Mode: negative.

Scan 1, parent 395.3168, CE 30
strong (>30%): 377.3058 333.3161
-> Lipid FA 24:2;O2 (C24H44O4, [M-H]-); chains and positions are not fixed. Retention 8.0 min.
Fragment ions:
377.3058 C24H41O3-
333.3161 C23H41O-

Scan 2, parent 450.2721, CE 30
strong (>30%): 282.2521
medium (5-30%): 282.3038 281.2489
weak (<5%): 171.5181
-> The ion is C22H42O7P-. The selected precursor is its M+1 isotope peak. Retention 8.1 min.

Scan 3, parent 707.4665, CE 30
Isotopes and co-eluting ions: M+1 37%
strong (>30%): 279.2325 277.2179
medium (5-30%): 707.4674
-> Likely formula C40H69O8P ([M-H]-, ion C40H68O8P-). Class: Glycerophospholipids. Retention 8.2 min.
Fragment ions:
707.4674 precursor
279.2325 C18H31O2-
277.2179 C18H29O2-
Structure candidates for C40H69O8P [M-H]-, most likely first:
CCCCCC=CCC=CCC=CCCCCC(=O)OCC(COP(=O)(O)OC)OC(=O)CCCCCCCC=CCC=CCCCCC (in silico) (0.16)
not listed (0.84)

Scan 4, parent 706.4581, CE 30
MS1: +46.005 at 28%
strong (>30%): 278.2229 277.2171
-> Best ion formula, uncertain: C40H66O8P-. The selected precursor is its M+1 isotope peak. Retention 8.2 min.

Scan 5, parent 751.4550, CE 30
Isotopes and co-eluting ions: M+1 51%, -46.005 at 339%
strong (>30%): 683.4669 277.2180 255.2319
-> Best ion formula, uncertain: C39H69NaO10P-. This ion alone may not settle the call. Retention 8.5 min.
Fragment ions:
683.4669 C38H68O8P-
277.2180 C18H29O2-
255.2319 C16H31O2-

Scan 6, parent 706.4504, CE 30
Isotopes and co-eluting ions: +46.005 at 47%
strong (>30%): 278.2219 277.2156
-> Best ion formula, uncertain: C40H66O8P-. The selected precursor is its M+1 isotope peak. Retention 8.6 min.

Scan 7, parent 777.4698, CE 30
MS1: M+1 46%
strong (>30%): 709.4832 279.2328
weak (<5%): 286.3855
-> A weak lead: PA 37:4, C40H71O8P, [M-H+HCOONa]-. This ion alone may not settle the call. Retention 9.2 min.
Fragment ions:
279.2328 C18H31O2-

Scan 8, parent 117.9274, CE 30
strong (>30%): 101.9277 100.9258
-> Likely inorganic or metal-containing ion. Retention 9.3 min.

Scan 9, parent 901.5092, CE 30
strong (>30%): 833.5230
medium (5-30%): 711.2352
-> Best ion formula, uncertain: C44H79NaO15P-. This ion alone may not settle the call. Retention 9.7 min.

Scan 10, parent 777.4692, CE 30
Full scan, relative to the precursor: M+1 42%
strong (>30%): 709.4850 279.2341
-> Best ion formula, uncertain: C41H71NaO10P-. This ion alone may not settle the call. Retention 9.8 min.
Fragment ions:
279.2341 C18H31O2-

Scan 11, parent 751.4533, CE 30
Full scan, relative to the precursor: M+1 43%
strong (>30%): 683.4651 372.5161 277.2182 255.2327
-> A weak lead: PA 35:3, C38H69O8P, [M-H+HCOONa]-. This ion alone may not settle the call. Retention 9.8 min.
Fragment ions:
277.2182 C18H29O2-
255.2327 C16H31O2-

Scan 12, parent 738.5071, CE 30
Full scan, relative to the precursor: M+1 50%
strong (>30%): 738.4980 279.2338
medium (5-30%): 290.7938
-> Likely formula C41H74NO8P ([M-H]-, ion C41H73NO8P-). Class: Glycerophospholipids. This scan alone may not settle the call. Retention 10.2 min.
Fragment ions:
279.2338 C18H31O2-
Structure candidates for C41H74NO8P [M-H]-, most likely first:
LNAPE 18:2/N-18:2, CCCCCC=CCC=CCCCCCCCC(=O)NCCOP(=O)(O)OCC(O)COC(=O)CCCCCCCC=CCC=CCCCCC (0.27)
not listed (0.73)

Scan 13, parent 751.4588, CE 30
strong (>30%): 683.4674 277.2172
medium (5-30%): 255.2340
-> Best ion formula, uncertain: C39H69NaO10P-. This ion alone may not settle the call. Retention 10.3 min.
Fragment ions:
277.2172 C18H29O2-
255.2340 C16H31O2-

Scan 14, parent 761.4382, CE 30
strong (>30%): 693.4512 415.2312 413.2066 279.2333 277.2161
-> Probably PA 36:5, C39H67O8P, as [M-H+HCOONa]-. This ion alone may not settle the call. Retention 10.7 min.
Fragment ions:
693.4512 C39H66O8P-
413.2066 C19H35NaO6P-
279.2333 C18H31O2-

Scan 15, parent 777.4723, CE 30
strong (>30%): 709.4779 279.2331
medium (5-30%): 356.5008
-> Best ion formula, uncertain: C41H71NaO10P-. This ion alone may not settle the call. Retention 10.8 min.
Fragment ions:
279.2331 C18H31O2-

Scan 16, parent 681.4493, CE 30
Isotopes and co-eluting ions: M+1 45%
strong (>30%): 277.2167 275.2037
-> The ion is C38H66O8P-. This scan alone may not settle the call. Retention 11.1 min.

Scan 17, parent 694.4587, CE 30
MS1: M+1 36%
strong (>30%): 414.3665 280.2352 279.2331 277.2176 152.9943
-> The ion is C39H66O8P-. The selected precursor is its M+1 isotope peak. Retention 11.2 min.

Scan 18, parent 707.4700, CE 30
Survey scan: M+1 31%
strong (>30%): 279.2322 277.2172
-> Likely formula C40H69O8P ([M-H]-, ion C40H68O8P-). Class: Glycerophospholipids. Retention 11.3 min.
Fragment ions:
279.2322 C18H31O2-
277.2172 C18H29O2-
Structure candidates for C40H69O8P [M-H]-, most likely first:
CCCCCC=CCC=CCC=CCCCCC(=O)OCC(COP(=O)(O)OC)OC(=O)CCCCCCCC=CCC=CCCCCC (in silico) (0.16)
not listed (0.84)

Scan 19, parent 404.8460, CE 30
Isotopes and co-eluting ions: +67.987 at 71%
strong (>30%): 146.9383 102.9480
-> Likely inorganic or metal-containing ion. Retention 11.6 min.

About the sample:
Organism or sample type: Ipomoea batatas
Acquired on: Shimadzu LCMS-9030
Method: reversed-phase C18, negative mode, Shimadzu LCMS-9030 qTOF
Strain: Atacama
Extract: 80% methanol
Material: leaves
This injection: chromatography: Reversed phase; Shim pack Velox C18 (100 x 2.1 mm, 2.7 um)
Study: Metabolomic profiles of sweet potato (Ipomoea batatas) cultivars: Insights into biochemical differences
